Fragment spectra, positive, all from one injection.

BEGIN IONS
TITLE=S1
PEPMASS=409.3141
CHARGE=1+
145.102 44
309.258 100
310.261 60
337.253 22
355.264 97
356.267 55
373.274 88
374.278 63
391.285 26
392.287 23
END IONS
[M+NH4]+ of C24H38O4; a weak lead is 7alpha-hydroxy-3-oxo-5beta-cholan-24-oate, CC(CCC(=O)O)C1CCC2C3C(O)CC4CC(=O)CCC4(C)C3CCC12C or something close to it. The selected precursor is its M+1 isotope peak. Eluted at 4.8 min.

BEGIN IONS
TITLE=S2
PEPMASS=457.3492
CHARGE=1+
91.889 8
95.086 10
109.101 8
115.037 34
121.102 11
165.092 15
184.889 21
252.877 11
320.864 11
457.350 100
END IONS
By mass alone: 165.092 C10H13O2+, 121.102 C9H13+, 109.101 C8H13+, 95.086 C7H11+. Eluted at 6.4 min.

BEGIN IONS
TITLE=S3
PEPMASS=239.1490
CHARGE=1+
73.029 20 C3H5O2+
84.045 24
89.060 100 C4H9O2+
109.101 9 C8H13+
123.081 11 C8H11O+
130.087 16
133.086 39 C6H13O3+
195.114 11
195.123 14 C8H19O5+ (C2H4O lost)
216.951 9
END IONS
[M+H]+ of C10H22O6; a weak lead is pentaethylene glycol, OCCOCCOCCOCCOCCO or something close to it. Eluted at 9.9 min.
Candidates for C10H22O6 [M+H]+, with the chance of each: pentaethylene glycol, OCCOCCOCCOCCOCCO, p=0.43 | other, p=0.57

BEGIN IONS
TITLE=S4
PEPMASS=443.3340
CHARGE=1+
81.070 5 C6H9+
95.086 4 C7H11+
109.101 3
115.037 53 C3H8NaO3+
149.096 5 C10H13O+
151.076 3
165.091 84 C10H13O2+
205.123 6
443.335 100 C23H48NaO6+ precursor
END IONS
Tentative composition C23H48NaO6+. Another ion of the same compound would help confirm this. Eluted at 6.0 min.

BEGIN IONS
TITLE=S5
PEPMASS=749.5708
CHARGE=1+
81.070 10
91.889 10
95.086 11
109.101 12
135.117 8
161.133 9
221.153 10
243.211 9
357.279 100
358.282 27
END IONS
By mass alone: 161.133 C12H17+, 135.117 C10H15+, 109.101 C8H13+, 95.086 C7H11+, 81.070 C6H9+. Eluted at 7.2 min.

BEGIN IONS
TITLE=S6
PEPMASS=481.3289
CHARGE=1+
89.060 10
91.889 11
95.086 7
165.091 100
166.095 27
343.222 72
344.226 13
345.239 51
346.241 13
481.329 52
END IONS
Tentative composition C29H46NaO4+. Eluted at 6.1 min.

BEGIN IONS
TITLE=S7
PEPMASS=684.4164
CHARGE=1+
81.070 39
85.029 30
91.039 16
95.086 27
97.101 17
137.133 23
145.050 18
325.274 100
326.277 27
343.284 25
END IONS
By mass alone: 145.050 C6H9O4+, 137.133 C10H17+, 97.101 C7H13+, 95.086 C7H11+, 91.039 C3H7O3+, 85.029 C4H5O2+, 81.070 C6H9+. Eluted at 5.3 min.

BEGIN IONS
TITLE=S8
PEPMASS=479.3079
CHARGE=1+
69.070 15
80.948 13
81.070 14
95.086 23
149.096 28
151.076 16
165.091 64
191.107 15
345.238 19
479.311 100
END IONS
Candidate ion formulas, none certain: C21H43N4O8+ (88% of fragment height). By mass alone: 165.091 C10H13O2+, 151.076 C9H11O2+, 149.096 C10H13O+, 95.086 C7H11+, 81.070 C6H9+, 69.070 C5H9+. Eluted at 5.8 min.

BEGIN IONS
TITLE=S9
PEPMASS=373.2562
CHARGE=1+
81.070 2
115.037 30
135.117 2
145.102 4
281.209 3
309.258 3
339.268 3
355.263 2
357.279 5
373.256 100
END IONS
By mass alone: 145.102 C11H13+, 135.117 C10H15+, 81.070 C6H9+. Eluted at 4.6 min.

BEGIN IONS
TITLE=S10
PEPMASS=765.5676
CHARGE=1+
95.086 8 C7H11+
135.117 7 C10H15+
309.258 15 C23H33+
337.253 9 C24H33O+
339.268 10 C24H35O+
355.263 36
356.267 12
357.279 100 C24H37O2+
358.282 11
373.274 14 C24H37O3+
END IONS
[M+H]+ of C48H76O7; a weak lead is CC(CCC(=O)OC1CCC2(C)C(C1)CC(O)C1C2CCC2(C)C(C(C)CCC(=O)O)CCC12)C1CCC2C3C(=O)CC4CC(O)CCC4(C)C3CCC12C or something close to it. Likely class: Steroids and steroid derivatives. Eluted at 7.2 min.
Candidates, with the chance of each: CC(CCC(=O)OC1CCC2(C)C(C1)CC(O)C1C2CCC2(C)C(C(C)CCC(=O)O)CCC12)C1CCC2C3C(=O)CC4CC(O)CCC4(C)C3CCC12C as [M+H]+, p=0.28 | CC(CCC(=O)O)C1CCC2C3C(O)CC4CC(OC(=O)CCC(C)C5CCC6C7C(O)CC8CC(O)CCC8(C)C7CC(O)C56C)CCC4(C)C3CCC12C as [M+H-H2O]+, p=0.09 | CC(CCC(=O)OC1CCC2(C)C(CCC3C2CC(O)C2(C)C(C(C)CCC(=O)O)CCC32)C1)C1CCC2C3CCC4CC(O)CCC4(C)C3CC(=O)C12C as [M+H]+, p=0.05 | other, p=0.58

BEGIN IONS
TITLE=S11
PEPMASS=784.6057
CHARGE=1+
81.070 14 C6H9+
109.101 9 C8H13+
125.097 8 C8H13O+
149.133 9 C11H17+
215.180 13 C16H23+
227.128 12 C12H19O4+
321.258 13 C24H33+
339.269 12 C24H35O+
357.279 100 C24H37O2+
358.283 26
END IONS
Tentative composition C48H82NO7+. Eluted at 7.5 min.
Candidates for C48H78O7 [M+NH4]+, with the chance of each: CC(CCC(=O)O)C1CCC2C3C(O)CC4CC(OC(=O)CCC(C)C5CCC6C7CCC8CC(O)CCC8(C)C7CC(O)C56C)CCC4(C)C3CCC12C, p=0.15 | CC(CCC(=O)OC1CCC2(C)C(C1)CC(O)C1C2CCC2(C)C(C(C)CCC(=O)O)CCC12)C1CCC2C3C(O)CC4CC(O)CCC4(C)C3CCC12C, p=0.12 | CC(CCC(=O)OC(=O)CCC(C)C1CCC2C3C(O)CC4CC(O)CCC4(C)C3CCC12C)C1CCC2C3C(O)CC4CC(O)CCC4(C)C3CCC12C, p=0.03 | other, p=0.70

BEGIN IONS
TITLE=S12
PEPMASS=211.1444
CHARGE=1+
70.065 50 C4H8N+
72.081 17 C4H10N+
86.097 58 C5H12N+
88.076 29 C4H10NO+
89.060 26
98.060 20 C5H8NO+
125.071 19 C6H9N2O+ (C5H10O lost)
149.060 22
195.077 58
211.144 100 C11H19N2O2+ precursor
END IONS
Tentative composition C11H19N2O2+. Eluted at 8.9 min.
Candidates for C11H18N2O2 [M+H]+, with the chance of each: Cyclo(proline-leucine), CC(C)CC1NC(=O)C2CCCN2C1=O, p=0.10 | other, p=0.90

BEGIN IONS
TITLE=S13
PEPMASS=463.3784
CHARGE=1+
81.070 4
95.086 3
109.101 4
149.096 8 C10H13O+
151.076 4
165.091 100 C10H13O2+
166.095 12
205.123 8 C13H17O2+
426.349 3
427.355 3
END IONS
C29H51O4+; most likely C29H50O4 as [M+H]+. No structure assigned. Eluted at 6.0 min.
Candidates for C29H50O4 [M+H]+, with the chance of each: Cc1c(C)c2c(c(C)c1O)CCC(C)(CCCC(C)CCCC(C)(O)CCCC(C)(C)O)O2, p=0.30 | Cc1c(C)c2c(c(C)c1O)CCC(C)(CCCC(C)CC(O)CC(C)CCCC(C)(C)O)O2, p=0.04 | other, p=0.66

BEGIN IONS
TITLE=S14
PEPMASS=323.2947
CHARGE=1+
57.070 35 C4H9+
62.060 100
69.070 31 C5H9+
71.086 30 C5H11+
81.070 26 C6H9+
83.086 28 C6H11+
85.101 23 C6H13+
95.086 30 C7H11+
97.101 23 C7H13+
109.101 21 C8H13+
END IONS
Ion formula C21H39O2+; adduct and structure open. Eluted at 6.0 min.

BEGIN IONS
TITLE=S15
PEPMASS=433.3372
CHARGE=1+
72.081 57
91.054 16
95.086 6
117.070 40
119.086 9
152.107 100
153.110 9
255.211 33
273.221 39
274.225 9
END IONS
By mass alone: 152.107 C9H14NO+, 119.086 C9H11+, 117.070 C9H9+, 95.086 C7H11+, 91.054 C7H7+, 72.081 C4H10N+. Commonly read as 91.054 (benzyl or tropylium), though other structures fit. Eluted at 6.1 min.

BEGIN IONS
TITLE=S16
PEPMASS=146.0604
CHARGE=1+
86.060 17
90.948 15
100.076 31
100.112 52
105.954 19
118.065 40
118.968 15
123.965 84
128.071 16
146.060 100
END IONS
Tentative composition C9H8NO+. This scan alone may not settle the call. Some main peaks are unassigned, so the spectrum may be mixed. Eluted at 8.9 min.

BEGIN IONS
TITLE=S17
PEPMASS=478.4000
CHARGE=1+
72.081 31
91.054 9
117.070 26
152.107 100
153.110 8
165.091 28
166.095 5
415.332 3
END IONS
Candidate ion formulas, none certain: C28H52N3O3+ (83% of fragment height). By mass alone: 152.107 C9H14NO+, 117.070 C9H9+, 91.054 C7H7+, 72.081 C4H10N+. Eluted at 5.9 min.

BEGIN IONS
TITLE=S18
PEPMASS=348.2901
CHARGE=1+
81.070 35 C6H9+
93.070 21 C7H9+
95.086 27 C7H11+
107.086 22 C8H11+
109.101 22 C8H13+
120.081 100 C8H10N+
121.101 28 C9H13+
166.086 61 C9H12NO2+
201.087 60
348.289 24 C22H38NO2+ precursor
END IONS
Tentative composition C22H38NO2+. Eluted at 5.8 min.

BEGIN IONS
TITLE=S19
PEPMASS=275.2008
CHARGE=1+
81.070 38 C6H9+
93.070 45 C7H9+
95.086 57 C7H11+
107.086 40 C8H11+
119.086 60 C9H11+
121.101 49 C9H13+
133.101 50 C10H13+
137.097 39 C9H13O+
173.133 66 C13H17+
275.201 100 C18H27O2+ precursor
END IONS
Ion formula C18H27O2+; adduct and structure open. This scan alone may not settle the call. Eluted at 4.6 min.

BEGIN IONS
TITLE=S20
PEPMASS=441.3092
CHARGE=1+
81.070 3 C6H9+
90.977 12
109.101 5 C8H13+
133.102 3 C10H13+
149.096 4 C10H13O+
158.964 3
165.091 11 C10H13O2+
191.108 3 C12H15O2+
315.191 3
441.309 100 C25H42N2NaO3+ precursor
END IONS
Tentative composition C25H42N2NaO3+. Another ion of the same compound would help confirm this. Eluted at 5.7 min.

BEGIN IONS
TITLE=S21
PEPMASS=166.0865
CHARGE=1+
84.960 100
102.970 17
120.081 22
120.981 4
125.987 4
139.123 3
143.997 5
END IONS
Ion formula C9H12NO2+; adduct and structure open. Some main peaks are unassigned, so the spectrum may be mixed. Eluted at 9.8 min.

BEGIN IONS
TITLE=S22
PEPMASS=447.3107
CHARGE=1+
81.070 24 C6H9+
95.085 27 C7H11+
110.060 35
123.024 77
149.096 47 C10H13O+
155.011 53
183.042 37
189.128 24 C13H17O+
255.211 89 C19H27+
273.221 100 C19H29O+
END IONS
C27H43O5+; most likely C27H42O5 as [M+H]+. No structure assigned. Eluted at 5.6 min.
Candidates for C27H42O5 [M+H]+, with the chance of each: CC1COC2(OC3CC4C5CCC6CC(O)CCC6(C)C5CCC4(C)C3C2C)C(O)C1=O, p=0.07 | CC1C2C(CC3C4CCC5CC(O)CCC5(C)C4CCC32C)OC12CCC(C(=O)O)CO2 (in silico), p=0.04 | other, p=0.89

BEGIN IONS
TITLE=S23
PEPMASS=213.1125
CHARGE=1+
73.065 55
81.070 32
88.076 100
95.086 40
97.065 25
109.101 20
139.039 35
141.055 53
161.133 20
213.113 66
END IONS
Losses from the precursor: C5H8O4 to 81.070. By mass alone: 141.055 C7H9O3+, 139.039 C7H7O3+, 109.101 C8H13+, 97.065 C6H9O+, 95.086 C7H11+, 88.076 C4H10NO+, 81.070 C6H9+, 73.065 C4H9O+. Eluted at 4.5 min.

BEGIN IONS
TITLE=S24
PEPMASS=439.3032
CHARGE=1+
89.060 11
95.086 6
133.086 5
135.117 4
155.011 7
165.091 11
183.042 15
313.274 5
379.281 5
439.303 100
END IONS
Candidate ion formulas, none certain: C23H44NaO6+ (88% of fragment height). By mass alone: 165.091 C10H13O2+, 135.117 C10H15+, 133.086 C6H13O3+, 95.086 C7H11+, 89.060 C4H9O2+. Commonly read as 133.086 (polyethylene glycol unit), 89.060 (polyethylene glycol unit), though other structures fit. Eluted at 6.8 min.

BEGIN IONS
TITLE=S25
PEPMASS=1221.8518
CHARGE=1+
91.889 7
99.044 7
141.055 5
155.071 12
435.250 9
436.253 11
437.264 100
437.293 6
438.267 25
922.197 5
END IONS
By mass alone: 155.071 C8H11O3+, 99.044 C5H7O2+. Eluted at 5.0 min.

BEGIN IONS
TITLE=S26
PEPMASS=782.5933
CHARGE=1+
215.180 16 C16H23+
227.143 17 C16H19O+
245.154 20 C16H21O2+
309.258 70 C23H33+
310.261 16
337.253 38 C24H33O+
355.263 100 C24H35O2+
356.267 23
357.279 35 C24H37O2+
373.274 29 C24H37O3+
END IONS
C48H80NO7+; most likely C48H76O7 as [M+NH4]+. No structure assigned. Eluted at 7.1 min.
Candidates for C48H76O7 [M+NH4]+, with the chance of each: CC(CCC(=O)OC1CCC2(C)C(CCC3C2CC(O)C2(C)C(C(C)CCC(=O)O)CCC32)C1)C1CCC2C3CCC4CC(O)CCC4(C)C3CC(=O)C12C, p=0.35 | CC(CCC(=O)OC1CCC2(C)C(C1)CC(O)C1C2CCC2(C)C(C(C)CCC(=O)O)CCC12)C1CCC2C3C(=O)CC4CC(O)CCC4(C)C3CCC12C, p=0.06 | other, p=0.59

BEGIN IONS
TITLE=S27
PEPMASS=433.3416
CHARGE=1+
72.081 63 C4H10N+
91.054 23 C7H7+
117.070 51 C9H9+
118.073 5
152.107 100 C9H14NO+
153.110 10
161.132 5 C12H17+
255.211 25 C19H27+
256.214 5
273.221 25 C19H29O+
END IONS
C26H45N2O3+; most likely C26H44N2O3 as [M+H]+. No structure assigned. This scan alone may not settle the call. Eluted at 5.9 min.
Candidates for C26H44N2O3 [M+H]+, with the chance of each: CCCCCCCCCCCC(=O)NC(C(=O)NC(CO)Cc1ccccc1)C(C)C (in silico), p=0.18 | other, p=0.82

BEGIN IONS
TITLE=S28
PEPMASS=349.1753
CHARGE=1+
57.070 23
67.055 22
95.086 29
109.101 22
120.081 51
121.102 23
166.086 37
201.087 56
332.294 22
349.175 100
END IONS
By mass alone: 121.102 C9H13+, 120.081 C8H10N+, 109.101 C8H13+, 95.086 C7H11+, 67.055 C5H7+, 57.070 C4H9+. Commonly read as 120.081 (phenylalanine immonium), though other structures fit. Eluted at 5.8 min.
